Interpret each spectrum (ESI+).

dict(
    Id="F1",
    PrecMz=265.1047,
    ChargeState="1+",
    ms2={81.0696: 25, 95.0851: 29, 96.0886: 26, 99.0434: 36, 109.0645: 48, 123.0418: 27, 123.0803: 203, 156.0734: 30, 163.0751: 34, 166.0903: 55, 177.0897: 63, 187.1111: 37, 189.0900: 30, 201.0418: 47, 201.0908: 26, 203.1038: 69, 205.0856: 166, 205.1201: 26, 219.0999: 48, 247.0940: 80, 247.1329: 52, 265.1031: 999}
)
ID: Tentative composition C12H18NaO5+. (p = 0.80). Eluted at 4.0 min.
Annotated peaks: 265.1031 = C12H18NaO5+ (precursor); 247.0940 = C12H16NaO4+; 219.0999 = C11H16NaO3+; 205.0856 = C12H13O3+; 203.1038 = C11H16NaO2+; 189.0900 = C12H13O2+; 163.0751 = C10H11O2+; 123.0418 = C5H8NaO2+; 109.0645 = C7H9O+; 99.0434 = C5H7O2+; 95.0851 = C7H11+; 81.0696 = C6H9+

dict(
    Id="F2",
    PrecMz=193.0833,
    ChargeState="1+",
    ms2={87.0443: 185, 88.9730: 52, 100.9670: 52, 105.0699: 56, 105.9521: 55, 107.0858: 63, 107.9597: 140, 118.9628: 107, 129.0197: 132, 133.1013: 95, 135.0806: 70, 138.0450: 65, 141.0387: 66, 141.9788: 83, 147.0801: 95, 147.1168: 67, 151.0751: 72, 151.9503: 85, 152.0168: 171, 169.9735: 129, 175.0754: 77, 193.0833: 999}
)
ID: Tentative composition C9H14NaO3+. A better scan would help confirm this. Eluted at 4.2 min.

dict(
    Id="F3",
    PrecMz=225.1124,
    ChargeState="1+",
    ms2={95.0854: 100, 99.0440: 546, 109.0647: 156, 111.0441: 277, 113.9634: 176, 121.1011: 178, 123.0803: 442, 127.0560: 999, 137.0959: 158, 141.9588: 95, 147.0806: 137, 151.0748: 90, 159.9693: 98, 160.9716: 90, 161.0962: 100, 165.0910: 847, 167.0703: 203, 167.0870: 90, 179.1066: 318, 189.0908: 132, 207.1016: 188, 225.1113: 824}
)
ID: The ion is C12H17O4+. (p = 1.00). Eluted at 4.0 min.
Annotated peaks: 225.1113 = C12H17O4+ (precursor); 207.1016 = C12H15O3+; 189.0908 = C12H13O2+; 179.1066 = C11H15O2+; 167.0703 = C9H11O3+; 165.0910 = C10H13O2+; 161.0962 = C11H13O+; 151.0748 = C9H11O2+; 147.0806 = C10H11O+; 137.0959 = C9H13O+; 121.1011 = C9H13+; 111.0441 = C6H7O2+; 109.0647 = C7H9O+; 99.0440 = C5H7O2+; 95.0854 = C7H11+

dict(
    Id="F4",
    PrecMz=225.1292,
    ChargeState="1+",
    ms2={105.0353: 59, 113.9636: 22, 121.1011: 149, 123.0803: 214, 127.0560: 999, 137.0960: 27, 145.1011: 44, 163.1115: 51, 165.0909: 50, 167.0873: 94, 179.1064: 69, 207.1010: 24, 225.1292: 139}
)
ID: Fragments with one fitting formula: 163.1115 C11H15O+, 121.1011 C9H13+. No formula scored well. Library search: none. Eluted at 4.1 min.

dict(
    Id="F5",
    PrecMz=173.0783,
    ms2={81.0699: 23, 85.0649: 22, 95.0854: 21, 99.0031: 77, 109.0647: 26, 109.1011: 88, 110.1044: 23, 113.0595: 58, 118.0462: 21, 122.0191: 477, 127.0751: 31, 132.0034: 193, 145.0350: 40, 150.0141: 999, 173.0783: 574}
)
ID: Tentative composition C6H14NaO4+. This spectrum alone may not be enough to confirm it. Much of the strong signal is not assigned to this ion. Eluted at 4.1 min.

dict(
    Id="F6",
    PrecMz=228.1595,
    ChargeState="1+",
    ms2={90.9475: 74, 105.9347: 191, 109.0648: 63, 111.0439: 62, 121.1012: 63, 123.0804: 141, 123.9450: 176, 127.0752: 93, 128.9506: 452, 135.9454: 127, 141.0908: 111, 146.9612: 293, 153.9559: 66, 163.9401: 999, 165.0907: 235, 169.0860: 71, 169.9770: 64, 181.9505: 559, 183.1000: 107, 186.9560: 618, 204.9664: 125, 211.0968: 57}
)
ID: Tentative composition C12H22NO3+. Another ion of the same compound would help confirm this. Much of the strong signal is not assigned to this ion. Eluted at 4.3 min.

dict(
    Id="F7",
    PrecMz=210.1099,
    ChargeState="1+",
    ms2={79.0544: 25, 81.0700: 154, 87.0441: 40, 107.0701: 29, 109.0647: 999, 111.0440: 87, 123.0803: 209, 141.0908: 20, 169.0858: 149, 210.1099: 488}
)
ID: Tentative composition C9H17NNaO3+. Another ion of the same compound would help confirm this. (p = 0.85). Eluted at 4.1 min.
Annotated peaks: 210.1099 = C9H17NNaO3+ (precursor); 169.0858 = C9H13O3+; 111.0440 = C6H7O2+; 109.0647 = C7H9O+; 87.0441 = C4H7O2+; 81.0700 = C6H9+

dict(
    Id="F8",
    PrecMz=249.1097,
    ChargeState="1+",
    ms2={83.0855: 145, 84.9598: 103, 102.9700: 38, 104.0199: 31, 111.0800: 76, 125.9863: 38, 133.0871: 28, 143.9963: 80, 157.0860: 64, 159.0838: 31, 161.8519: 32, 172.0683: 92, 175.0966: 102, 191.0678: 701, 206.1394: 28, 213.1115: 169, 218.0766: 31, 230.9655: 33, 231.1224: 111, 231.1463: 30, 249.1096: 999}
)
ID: C12H18NaO4+; most likely C12H18O4 as [M+Na]+. No structure assigned. (p = 0.71). Eluted at 4.2 min.
Annotated peaks: 249.1096 = C12H18NaO4+ (precursor); 213.1115 = C11H17O4+; 191.0678 = C9H12NaO3+; 175.0966 = C8H15O4+; 157.0860 = C8H13O3+; 111.0800 = C7H11O+; 83.0855 = C6H11+
Chance of each structure for C12H18O4 [M+Na]+: Dibutyl squarate, CCCCOc1c(OCCCC)c(=O)c1=O, p=11%; not listed, p=89%

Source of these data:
Mass spectrometer: Q Exactive
Study design: Ocean dissolved organic matter (DOM) from a coastal pier was extracted on PPL sorbent at different sample pH values to optimize extraction. Duplicate extractions at pH 3 to 6 are compared, with blanks included.
Run type: blank
Data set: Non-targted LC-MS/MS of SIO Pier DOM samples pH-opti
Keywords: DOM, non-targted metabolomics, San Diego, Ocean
